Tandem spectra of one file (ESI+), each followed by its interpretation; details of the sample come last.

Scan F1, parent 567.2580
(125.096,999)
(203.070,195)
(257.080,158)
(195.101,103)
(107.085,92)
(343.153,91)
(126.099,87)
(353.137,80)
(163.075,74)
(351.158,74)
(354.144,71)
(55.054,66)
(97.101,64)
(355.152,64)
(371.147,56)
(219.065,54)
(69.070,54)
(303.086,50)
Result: Best ion formula, uncertain: C32H39O9+. Estimated probability 0.63. tR 7.7 min.
Peak formulas, by exact mass: 55.054 = C4H7+; 69.070 = C5H9+; 97.101 = C7H13+; 107.085 = C8H11+; 125.096 = C8H13O+; 163.075 = C10H11O2+; 195.101 = C11H15O3+; 203.070 = C12H11O3+; 219.065 = C12H11O4+; 257.080 = C15H13O4+; 303.086 = C16H15O6+; 343.153 = C20H23O5+; 351.158 = C22H23O4+; 353.137 = C21H21O5+; 355.152 = C21H23O5+; 371.147 = C21H23O6+

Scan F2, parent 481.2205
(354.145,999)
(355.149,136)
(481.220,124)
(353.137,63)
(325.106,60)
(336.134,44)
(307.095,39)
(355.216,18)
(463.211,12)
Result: Best ion formula, uncertain: C28H33O7+. A better scan would help confirm this. Estimated probability 0.78. tR 7.7 min.
Possible structures for C28H32O7 [M+H]+ (probability): CC=CC=CC(=O)C12C(=O)C(C)=C(O)C(C)(O)C1C1C(=C(O)C=CC=CC)C(=O)C2(C)C(=O)C1C (in silico): 6%; CC=CC=CC(=O)C12C(=O)C(C)=CC(C)(O)C1C1C(=C(O)C=CC=CC)C(=O)C2(C)C(=O)C1(C)O: 5%; none of these: 89%
Peak formulas, by exact mass: 325.106 = C19H17O5+; 353.137 = C21H21O5+; 354.145 = C21H22O5+•; 481.220 = C28H33O7+ (precursor)

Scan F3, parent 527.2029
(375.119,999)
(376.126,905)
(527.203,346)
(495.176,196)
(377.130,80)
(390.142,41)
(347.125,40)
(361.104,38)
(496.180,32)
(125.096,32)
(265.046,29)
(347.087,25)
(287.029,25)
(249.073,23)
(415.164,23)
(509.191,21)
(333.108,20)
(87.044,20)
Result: Best ion formula, uncertain: C30H32NaO7+. Estimated probability 0.51. tR 7.7 min.
Peak formulas, by exact mass: 347.125 = C20H20NaO4+; 375.119 = C21H20NaO5+; 376.126 = C21H21NaO5+•; 495.176 = C29H28NaO6+ loss of CH4O; 527.203 = C30H32NaO7+ (precursor)

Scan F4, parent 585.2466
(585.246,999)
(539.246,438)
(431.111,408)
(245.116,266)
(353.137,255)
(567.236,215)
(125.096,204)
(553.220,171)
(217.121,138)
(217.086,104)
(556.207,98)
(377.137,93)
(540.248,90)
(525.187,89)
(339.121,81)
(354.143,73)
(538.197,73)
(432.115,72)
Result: Best ion formula, uncertain: C35H37O8+. Estimated probability 0.58. tR 7.8 min.
Peak formulas, by exact mass: 125.096 = C8H13O+; 217.086 = C13H13O3+; 217.121 = C14H17O2+; 245.116 = C15H17O3+; 339.121 = C20H19O5+; 353.137 = C21H21O5+; 377.137 = C23H21O5+; 431.111 = C25H19O7+; 538.197 = C33H30O7+•; 553.220 = C34H33O7+ loss of CH4O; 556.207 = C33H32O8+•; 567.236 = C35H35O7+ loss of H2O; 585.246 = C35H37O8+ (precursor)

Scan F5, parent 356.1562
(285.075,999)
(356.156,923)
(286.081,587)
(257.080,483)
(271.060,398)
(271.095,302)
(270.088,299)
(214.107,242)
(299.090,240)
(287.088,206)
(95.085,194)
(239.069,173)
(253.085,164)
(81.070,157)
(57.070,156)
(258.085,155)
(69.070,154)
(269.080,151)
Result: Fragments with one fitting formula: 95.085 C7H11+, 81.070 C6H9+, 69.070 C5H9+, 57.070 C4H9+. tR 7.8 min.

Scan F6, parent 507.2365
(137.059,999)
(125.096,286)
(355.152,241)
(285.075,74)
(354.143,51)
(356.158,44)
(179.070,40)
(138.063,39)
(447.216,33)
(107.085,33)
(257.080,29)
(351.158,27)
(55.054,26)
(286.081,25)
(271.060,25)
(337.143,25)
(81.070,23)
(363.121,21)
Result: Best ion formula, uncertain: C30H35O7+. Estimated probability 0.64. tR 7.8 min.
Peak formulas, by exact mass: 125.096 = C8H13O+; 137.059 = C8H9O2+; 179.070 = C10H11O3+; 285.075 = C16H13O5+; 355.152 = C21H23O5+

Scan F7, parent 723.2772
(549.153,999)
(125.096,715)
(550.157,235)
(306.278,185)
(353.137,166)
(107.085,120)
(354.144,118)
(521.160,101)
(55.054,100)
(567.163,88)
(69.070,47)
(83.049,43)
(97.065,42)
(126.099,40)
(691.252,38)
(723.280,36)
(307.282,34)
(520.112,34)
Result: Candidate ion formulas, none certain: C28H48N2NaO18+, score 0.13. Fragments with one fitting formula: 125.096 C8H13O+, 107.085 C8H11+, 55.054 C4H7+. tR 7.9 min.

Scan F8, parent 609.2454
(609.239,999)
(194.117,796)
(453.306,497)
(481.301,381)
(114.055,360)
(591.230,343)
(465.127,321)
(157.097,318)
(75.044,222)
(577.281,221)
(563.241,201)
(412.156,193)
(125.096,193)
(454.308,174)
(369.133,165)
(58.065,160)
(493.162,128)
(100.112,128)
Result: Losses from the precursor: CH2O2 to 563.241. Fragments with one fitting formula: 157.097 C7H13N2O2+, 125.096 C8H13O+, 114.055 C5H8NO2+, 100.112 C6H14N+, 75.044 C3H7O2+, 58.065 C3H8N+. tR 7.9 min.

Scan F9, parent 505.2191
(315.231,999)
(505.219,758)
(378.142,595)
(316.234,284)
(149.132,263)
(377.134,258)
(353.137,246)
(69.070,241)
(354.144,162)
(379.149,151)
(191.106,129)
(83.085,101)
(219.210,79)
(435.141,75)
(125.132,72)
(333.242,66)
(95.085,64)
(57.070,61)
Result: Fragments with one fitting formula: 149.132 C11H17+, 125.132 C9H17+, 95.085 C7H11+, 83.085 C6H11+, 69.070 C5H9+, 57.070 C4H9+. tR 7.9 min.

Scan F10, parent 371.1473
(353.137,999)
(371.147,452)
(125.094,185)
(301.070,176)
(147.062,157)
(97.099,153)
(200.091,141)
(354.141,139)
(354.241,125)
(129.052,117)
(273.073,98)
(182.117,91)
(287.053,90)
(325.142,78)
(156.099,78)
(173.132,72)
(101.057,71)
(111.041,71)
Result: Losses from the precursor: H2O to 353.137. Fragments with one fitting formula: 173.132 C13H17+. tR 8.0 min.

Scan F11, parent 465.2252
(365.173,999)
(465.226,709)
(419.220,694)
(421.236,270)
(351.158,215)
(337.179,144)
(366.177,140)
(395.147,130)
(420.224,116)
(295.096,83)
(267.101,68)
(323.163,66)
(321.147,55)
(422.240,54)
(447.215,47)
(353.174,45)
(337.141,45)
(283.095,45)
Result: Best ion formula, uncertain: C28H33O6+. Estimated probability 0.79. tR 8.0 min.
Peak formulas, by exact mass: 267.101 = C17H15O3+; 283.095 = C17H15O4+; 295.096 = C18H15O4+; 321.147 = C21H21O3+; 323.163 = C21H23O3+; 337.179 = C22H25O3+; 351.158 = C22H23O4+; 353.174 = C22H25O4+; 365.173 = C23H25O4+; 395.147 = C23H23O6+ loss of C5H10; 419.220 = C27H31O4+ loss of CH2O2; 421.236 = C27H33O4+ loss of CO2; 447.215 = C28H31O5+ loss of H2O; 465.226 = C28H33O6+ (precursor)

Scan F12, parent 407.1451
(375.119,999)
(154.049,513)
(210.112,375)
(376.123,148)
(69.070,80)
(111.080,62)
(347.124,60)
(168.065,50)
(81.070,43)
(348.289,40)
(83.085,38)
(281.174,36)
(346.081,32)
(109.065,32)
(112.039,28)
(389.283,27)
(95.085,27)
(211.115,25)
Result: Losses from the precursor: CH4O to 375.119. Fragments with one fitting formula: 154.049 C7H8NO3+, 111.080 C7H11O+, 69.070 C5H9+. tR 8.1 min.

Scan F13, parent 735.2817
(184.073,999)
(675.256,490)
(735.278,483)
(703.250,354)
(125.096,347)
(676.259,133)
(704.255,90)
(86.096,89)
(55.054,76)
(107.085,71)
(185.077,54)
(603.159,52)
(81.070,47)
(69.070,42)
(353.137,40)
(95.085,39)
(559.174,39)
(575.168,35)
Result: Fragments with one fitting formula: 125.096 C8H13O+, 107.085 C8H11+, 86.096 C5H12N+, 55.054 C4H7+. tR 8.1 min.

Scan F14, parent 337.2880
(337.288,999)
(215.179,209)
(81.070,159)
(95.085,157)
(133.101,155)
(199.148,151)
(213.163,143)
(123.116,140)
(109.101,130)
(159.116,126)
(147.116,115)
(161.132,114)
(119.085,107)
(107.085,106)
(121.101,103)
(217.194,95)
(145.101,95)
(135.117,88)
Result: Best ion formula, uncertain: C25H37+. Estimated probability 0.79. tR 8.1 min.
Peak formulas, by exact mass: 81.070 = C6H9+; 95.085 = C7H11+; 107.085 = C8H11+; 109.101 = C8H13+; 119.085 = C9H11+; 121.101 = C9H13+; 123.116 = C9H15+; 133.101 = C10H13+; 135.117 = C10H15+; 145.101 = C11H13+; 147.116 = C11H15+; 159.116 = C12H15+; 161.132 = C12H17+; 199.148 = C15H19+; 213.163 = C16H21+; 215.179 = C16H23+; 217.194 = C16H25+; 337.288 = C25H37+ (precursor)

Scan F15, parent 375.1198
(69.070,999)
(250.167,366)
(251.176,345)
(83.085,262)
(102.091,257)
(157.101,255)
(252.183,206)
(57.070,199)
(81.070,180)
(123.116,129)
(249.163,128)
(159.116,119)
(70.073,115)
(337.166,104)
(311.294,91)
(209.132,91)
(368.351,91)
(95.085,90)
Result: Best ion formula, uncertain: C21H20NaO5+. Another ion of the same compound would help confirm this. Estimated probability 0.66. tR 8.1 min.
Peak formulas, by exact mass: 57.070 = C4H9+; 69.070 = C5H9+; 81.070 = C6H9+; 83.085 = C6H11+; 95.085 = C7H11+; 123.116 = C9H15+; 157.101 = C12H13+; 159.116 = C12H15+; 209.132 = C16H17+

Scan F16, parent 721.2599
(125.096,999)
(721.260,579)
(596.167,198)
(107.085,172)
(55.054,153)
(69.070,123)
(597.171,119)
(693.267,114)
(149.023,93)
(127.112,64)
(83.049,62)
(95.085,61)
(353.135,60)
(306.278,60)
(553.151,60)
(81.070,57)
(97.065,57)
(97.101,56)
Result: Losses from the precursor: CO to 693.267. Fragments with one fitting formula: 127.112 C8H15O+, 125.096 C8H13O+, 107.085 C8H11+, 97.101 C7H13+, 97.065 C6H9O+, 95.085 C7H11+, 83.049 C5H7O+, 81.070 C6H9+, 69.070 C5H9+, 55.054 C4H7+. tR 8.2 min.

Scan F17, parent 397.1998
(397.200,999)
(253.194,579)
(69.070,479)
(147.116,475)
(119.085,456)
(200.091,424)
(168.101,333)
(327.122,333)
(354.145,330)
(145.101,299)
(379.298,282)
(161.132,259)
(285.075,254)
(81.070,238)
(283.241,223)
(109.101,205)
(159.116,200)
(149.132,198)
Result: Best ion formula, uncertain: C24H29O5+. Estimated probability 0.63. tR 8.2 min.
Peak formulas, by exact mass: 69.070 = C5H9+; 81.070 = C6H9+; 109.101 = C8H13+; 119.085 = C9H11+; 145.101 = C11H13+; 147.116 = C11H15+; 149.132 = C11H17+; 159.116 = C12H15+; 161.132 = C12H17+; 253.194 = C19H25+; 285.075 = C16H13O5+; 327.122 = C19H19O5+ loss of C5H10; 354.145 = C21H22O5+•; 397.200 = C24H29O5+ (precursor)

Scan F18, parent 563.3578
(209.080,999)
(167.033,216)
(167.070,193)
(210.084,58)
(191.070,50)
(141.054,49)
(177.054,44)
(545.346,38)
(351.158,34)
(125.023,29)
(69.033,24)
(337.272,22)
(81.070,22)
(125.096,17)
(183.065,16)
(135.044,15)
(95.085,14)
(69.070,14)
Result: Best ion formula, uncertain: C32H51O8+. Estimated probability 0.60. tR 8.3 min.
Peak formulas, by exact mass: 141.054 = C7H9O3+; 167.033 = C8H7O4+; 167.070 = C9H11O3+; 177.054 = C10H9O3+; 191.070 = C11H11O3+; 209.080 = C11H13O4+

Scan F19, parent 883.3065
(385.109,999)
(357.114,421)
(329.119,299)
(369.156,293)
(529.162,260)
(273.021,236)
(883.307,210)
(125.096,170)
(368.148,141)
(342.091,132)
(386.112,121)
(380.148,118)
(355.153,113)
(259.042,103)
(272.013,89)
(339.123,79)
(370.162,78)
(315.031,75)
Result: Fragments with one fitting formula: 125.096 C8H13O+. tR 8.4 min.

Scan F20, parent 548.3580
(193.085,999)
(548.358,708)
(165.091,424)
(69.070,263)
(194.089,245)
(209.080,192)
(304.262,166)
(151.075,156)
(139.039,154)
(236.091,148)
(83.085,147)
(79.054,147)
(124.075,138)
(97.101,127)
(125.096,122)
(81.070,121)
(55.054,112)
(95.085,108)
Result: Candidate ion formulas, none certain: C31H50NO7+, score 0.74. If C31H50NO7+: peaks explained: 304.262 C20H34NO+, 236.091 C12H14NO4+, 209.080 C11H13O4+, 193.085 C11H13O3+, 165.091 C10H13O2+, 151.075 C9H11O2+, 139.039 C7H7O3+, 125.096 C8H13O+, 124.075 C7H10NO+, 97.101 C7H13+, 95.085 C7H11+, 83.085 C6H11+, 81.070 C6H9+, 79.054 C6H7+, 69.070 C5H9+, 55.054 C4H7+. tR 8.4 min.

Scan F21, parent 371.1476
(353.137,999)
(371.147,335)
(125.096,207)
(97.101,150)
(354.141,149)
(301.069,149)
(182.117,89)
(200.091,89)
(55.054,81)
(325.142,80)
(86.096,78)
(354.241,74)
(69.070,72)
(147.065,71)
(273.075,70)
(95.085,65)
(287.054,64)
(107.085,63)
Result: Likely formula C21H22O6 ([M+H]+, ion C21H23O6+). Estimated probability 0.73. tR 8.4 min.
Peak formulas, by exact mass: 55.054 = C4H7+; 69.070 = C5H9+; 95.085 = C7H11+; 97.101 = C7H13+; 107.085 = C8H11+; 125.096 = C8H13O+; 147.065 = C6H11O4+; 273.075 = C15H13O5+ loss of C6H10O; 287.054 = C15H11O6+ loss of C6H12; 301.069 = C16H13O6+ loss of C5H10; 325.142 = C20H21O4+ loss of CH2O2; 353.137 = C21H21O5+ loss of H2O; 371.147 = C21H23O6+ (precursor)

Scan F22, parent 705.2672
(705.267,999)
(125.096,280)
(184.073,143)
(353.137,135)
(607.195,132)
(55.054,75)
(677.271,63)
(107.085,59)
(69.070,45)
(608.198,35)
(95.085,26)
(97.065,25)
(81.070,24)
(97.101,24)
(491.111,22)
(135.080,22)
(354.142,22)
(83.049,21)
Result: Losses from the precursor: CO to 677.271. Fragments with one fitting formula: 135.080 C9H11O+, 125.096 C8H13O+, 107.085 C8H11+, 97.101 C7H13+, 97.065 C6H9O+, 95.085 C7H11+, 83.049 C5H7O+, 81.070 C6H9+, 69.070 C5H9+, 55.054 C4H7+. tR 8.5 min.

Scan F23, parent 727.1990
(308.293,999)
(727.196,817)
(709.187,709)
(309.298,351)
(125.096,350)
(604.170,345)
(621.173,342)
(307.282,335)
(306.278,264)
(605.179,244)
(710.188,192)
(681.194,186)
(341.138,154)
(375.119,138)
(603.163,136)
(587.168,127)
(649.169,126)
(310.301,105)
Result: Losses from the precursor: CH2O2 to 681.194. Fragments with one fitting formula: 125.096 C8H13O+. tR 8.5 min.

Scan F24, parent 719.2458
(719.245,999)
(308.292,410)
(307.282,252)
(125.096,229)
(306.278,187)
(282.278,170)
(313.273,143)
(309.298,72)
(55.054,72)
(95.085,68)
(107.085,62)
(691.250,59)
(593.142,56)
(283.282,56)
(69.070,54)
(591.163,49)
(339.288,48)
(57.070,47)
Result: Losses from the precursor: CO to 691.250. Fragments with one fitting formula: 125.096 C8H13O+, 107.085 C8H11+, 95.085 C7H11+, 69.070 C5H9+, 57.070 C4H9+, 55.054 C4H7+. tR 8.5 min.

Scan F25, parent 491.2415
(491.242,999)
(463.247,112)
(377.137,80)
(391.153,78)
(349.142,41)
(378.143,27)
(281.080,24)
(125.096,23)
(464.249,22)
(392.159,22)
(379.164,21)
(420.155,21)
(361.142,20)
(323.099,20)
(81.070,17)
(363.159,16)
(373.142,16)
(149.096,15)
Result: Best ion formula, uncertain: C30H35O6+. Estimated probability 0.63. tR 8.5 min.
Peak formulas, by exact mass: 81.070 = C6H9+; 125.096 = C8H13O+; 149.096 = C10H13O+; 281.080 = C17H13O4+; 349.142 = C22H21O4+; 361.142 = C23H21O4+; 363.159 = C23H23O4+; 373.142 = C24H21O4+; 377.137 = C23H21O5+; 391.153 = C24H23O5+; 420.155 = C25H24O6+•; 463.247 = C29H35O5+ loss of CO; 491.242 = C30H35O6+ (precursor)

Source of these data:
Sample origin: Alternaria
Instrument: Q Exactive
Run details: extract: ethyl acetate; method: C18 reverse phase, positive ESI, Q Exactive; material: fungal culture extract; time: 3 weeks
Study: Chemical and Genetic Fungal Diversity
